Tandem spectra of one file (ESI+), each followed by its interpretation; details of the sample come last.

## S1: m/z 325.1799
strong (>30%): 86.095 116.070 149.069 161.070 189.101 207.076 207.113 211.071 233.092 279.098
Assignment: Likely calcium adduct ion: CaC15H29N2O3+. (p = 0.61). It comes off at 2.4 min.

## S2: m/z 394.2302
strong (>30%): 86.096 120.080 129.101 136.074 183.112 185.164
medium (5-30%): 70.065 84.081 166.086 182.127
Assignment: By mass alone: 166.086 C9H12NO2+, 86.096 C5H12N+, 84.081 C5H10N+. Often a marker: 86.096 (leucine or isoleucine immonium), 84.081 (lysine or pipecolate immonium); isomers are possible. No formula scored well. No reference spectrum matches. It comes off at 2.5 min.

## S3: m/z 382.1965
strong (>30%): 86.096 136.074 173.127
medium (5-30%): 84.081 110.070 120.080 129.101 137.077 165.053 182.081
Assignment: [M+H]+ of C18H27N3O6; a weak lead is Leu-Tyr-Ser, CC(C)CC(N)C(=O)NC(Cc1ccc(O)cc1)C(=O)NC(CO)C(=O)O or something close to it. (p = 0.52). It comes off at 2.4 min.
Peak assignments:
  84.081: C5H10N+
  86.096: C5H12N+
  110.070: C5H8N3+
  129.101: C6H13N2O+
  136.074: C8H10NO+
  165.053: C9H9O3+
  173.127: C8H17N2O2+

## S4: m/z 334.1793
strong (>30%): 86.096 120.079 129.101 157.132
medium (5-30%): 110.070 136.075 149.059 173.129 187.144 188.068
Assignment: Likely formula C14H27N3O4S ([M+H]+, ion C14H28N3O4S+). This scan alone may not settle the call. (p = 0.91). It comes off at 2.4 min.
Peak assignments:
  86.096: C5H12N+
  110.070: C5H8N3+
  129.101: C6H13N2O+
  136.075: C8H10NO+
  149.059: C9H9O2+
  157.132: C8H17N2O+
  187.144: C9H19N2O2+

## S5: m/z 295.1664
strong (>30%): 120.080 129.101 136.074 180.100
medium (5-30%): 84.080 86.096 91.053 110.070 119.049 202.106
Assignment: [M+H]+ of C15H22N2O4; a weak lead is H-Tyr-Leu-OH, CC(C)CC(NC(=O)C(N)Cc1ccc(O)cc1)C(=O)O or something close to it. Class: Carboxylic acids and derivatives. (p = 0.65). It comes off at 2.5 min.
Peak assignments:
  84.080: C5H10N+
  86.096: C5H12N+
  91.053: C7H7+
  119.049: C8H7O+
  129.101: C6H13N2O+
  136.074: C8H10NO+
  180.100: C10H14NO2+
  202.106: C9H16NO4+

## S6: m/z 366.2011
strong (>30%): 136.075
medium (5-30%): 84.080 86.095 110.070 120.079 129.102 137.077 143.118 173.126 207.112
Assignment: Likely formula C18H27N3O5 ([M+H]+, ion C18H28N3O5+). (p = 0.96). It comes off at 2.6 min.
Peak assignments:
  84.080: C5H10N+
  86.095: C5H12N+
  110.070: C5H8N3+
  129.102: C6H13N2O+
  136.075: C8H10NO+
  143.118: C7H15N2O+
  173.126: C8H17N2O2+
  207.112: C11H15N2O2+
Ranked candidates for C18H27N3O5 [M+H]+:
  Ala-Tyr-Leu, CC(C)CC(NC(=O)C(Cc1ccc(O)cc1)NC(=O)C(C)N)C(=O)O (0.05)
  Ala-Tyr-Ile, CCC(C)C(NC(=O)C(Cc1ccc(O)cc1)NC(=O)C(C)N)C(=O)O (0.04)
  Tyr-Ala-Leu, CC(C)CC(NC(=O)C(C)NC(=O)C(N)Cc1ccc(O)cc1)C(=O)O (0.04)
  none of these (0.87)

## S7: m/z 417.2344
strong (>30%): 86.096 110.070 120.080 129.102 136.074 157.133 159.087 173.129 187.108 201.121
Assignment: Likely formula C18H32N4O7 ([M+H]+, ion C18H33N4O7+). This scan alone may not settle the call. (p = 0.84). It comes off at 2.5 min.
Peak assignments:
  86.096: C5H12N+
  110.070: C5H8N3+
  129.102: C6H13N2O+
  136.074: C8H10NO+
  157.133: C8H17N2O+
  159.087: C5H11N4O2+
  201.121: C9H17N2O3+

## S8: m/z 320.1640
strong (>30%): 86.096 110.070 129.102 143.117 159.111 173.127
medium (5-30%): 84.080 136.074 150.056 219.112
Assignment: Likely formula C13H25N3O4S ([M+H]+, ion C13H26N3O4S+). (p = 0.76). It comes off at 2.4 min.
Peak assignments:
  84.080: C5H10N+
  86.096: C5H12N+
  110.070: C5H8N3+
  129.102: C6H13N2O+
  136.074: C8H10NO+
  143.117: C7H15N2O+
  159.111: C7H15N2O2+
  173.127: C8H17N2O2+
  219.112: C12H15N2O2+

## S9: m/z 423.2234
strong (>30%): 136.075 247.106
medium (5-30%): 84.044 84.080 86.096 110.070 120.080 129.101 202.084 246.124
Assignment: [M+H]+ of C20H30N4O6; a weak lead is Gln-Tyr-Leu, CC(C)CC(NC(=O)C(Cc1ccc(O)cc1)NC(=O)C(N)CCC(N)=O)C(=O)O or something close to it. Class: Polypeptides. (p = 0.52). It comes off at 2.5 min.
Peak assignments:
  84.044: C4H6NO+
  84.080: C5H10N+
  86.096: C5H12N+
  110.070: C5H8N3+
  129.101: C6H13N2O+
  136.075: C8H10NO+
  202.084: C12H12NO2+
  246.124: C15H18O3+•
  247.106: C13H15N2O3+

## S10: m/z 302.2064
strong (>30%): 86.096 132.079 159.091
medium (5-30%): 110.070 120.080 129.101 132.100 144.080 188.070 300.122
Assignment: Likely formula C14H27N3O4 ([M+H]+, ion C14H28N3O4+). (p = 0.88). It comes off at 2.5 min.
Peak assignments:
  86.096: C5H12N+
  110.070: C5H8N3+
  129.101: C6H13N2O+
  144.080: C10H10N+
  159.091: C10H11N2+

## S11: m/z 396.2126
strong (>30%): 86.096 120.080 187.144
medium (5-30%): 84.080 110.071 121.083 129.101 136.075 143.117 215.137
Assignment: [M+H]+ of C19H29N3O6; a weak lead is Leu-Tyr-Thr, CC(C)CC(N)C(=O)NC(Cc1ccc(O)cc1)C(=O)NC(C(=O)O)C(C)O or something close to it. (p = 0.51). It comes off at 2.4 min.
Peak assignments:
  84.080: C5H10N+
  86.096: C5H12N+
  110.071: C5H8N3+
  129.101: C6H13N2O+
  136.075: C8H10NO+
  143.117: C7H15N2O+
  215.137: C10H19N2O3+

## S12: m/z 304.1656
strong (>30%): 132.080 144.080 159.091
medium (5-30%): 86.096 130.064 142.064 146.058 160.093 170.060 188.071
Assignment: Likely tryptophylvaline, CC(C)C(NC(=O)C(N)Cc1c[nH]c2ccccc12)C(=O)O or a close isomer (C16H21N3O3, [M+H]+). Class: Carboxylic acids and derivatives. (p = 0.71). It comes off at 2.4 min.
Peak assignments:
  86.096: C5H12N+
  130.064: C9H8N+
  132.080: C9H10N+
  142.064: C10H8N+
  144.080: C10H10N+
  146.058: C9H8NO+
  159.091: C10H11N2+
Ranked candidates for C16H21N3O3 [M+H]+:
  tryptophylvaline, CC(C)C(NC(=O)C(N)Cc1c[nH]c2ccccc12)C(=O)O (0.71)
  none of these (0.29)

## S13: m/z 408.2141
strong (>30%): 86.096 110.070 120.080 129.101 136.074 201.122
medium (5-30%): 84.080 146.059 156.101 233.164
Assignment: Likely formula C20H29N3O6 ([M+H]+, ion C20H30N3O6+). Class: Polypeptides. (p = 0.91). It comes off at 2.5 min.
Peak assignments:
  84.080: C5H10N+
  86.096: C5H12N+
  110.070: C5H8N3+
  129.101: C6H13N2O+
  136.074: C8H10NO+
  146.059: C9H8NO+
  156.101: C8H14NO2+
  201.122: C9H17N2O3+
  233.164: C14H21N2O+
Ranked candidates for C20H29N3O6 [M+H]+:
  Leu-Phe-Glu, CC(C)CC(N)C(=O)NC(Cc1ccccc1)C(=O)NC(CCC(=O)O)C(=O)O (0.18)
  Ile-Phe-Glu, CCC(C)C(N)C(=O)NC(Cc1ccccc1)C(=O)NC(CCC(=O)O)C(=O)O (0.05)
  Phe-Leu-Glu, CC(C)CC(NC(=O)C(N)Cc1ccccc1)C(=O)NC(CCC(=O)O)C(=O)O (0.04)
  none of these (0.73)

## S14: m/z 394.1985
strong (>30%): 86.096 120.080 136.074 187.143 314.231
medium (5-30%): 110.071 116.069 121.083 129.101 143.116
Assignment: Neutral losses: HPO3 to 314.231. By mass alone: 129.101 C6H13N2O+, 116.069 C5H10NO2+, 86.096 C5H12N+. Often a marker: 86.096 (leucine or isoleucine immonium); isomers are possible. No formula scored well. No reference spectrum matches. It comes off at 2.4 min.

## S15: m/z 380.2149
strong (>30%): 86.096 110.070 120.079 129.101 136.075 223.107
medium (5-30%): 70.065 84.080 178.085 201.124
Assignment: [M+H]+ of C19H29N3O5; a weak lead is Leu-Thr-Phe, CC(C)CC(N)C(=O)NC(C(=O)NC(Cc1ccccc1)C(=O)O)C(C)O or something close to it. (p = 0.50). It comes off at 2.5 min.
Peak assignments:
  70.065: C4H8N+
  84.080: C5H10N+
  86.096: C5H12N+
  110.070: C5H8N3+
  129.101: C6H13N2O+
  136.075: C8H10NO+
  178.085: C10H12NO2+
  201.124: C12H15N3+•
  223.107: C11H15N2O3+

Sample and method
Species: Homo sapiens
MS platform: maXis
Run details: material: homogenized human fecal material; method: positive polarity, maXis Q-TOF
Study: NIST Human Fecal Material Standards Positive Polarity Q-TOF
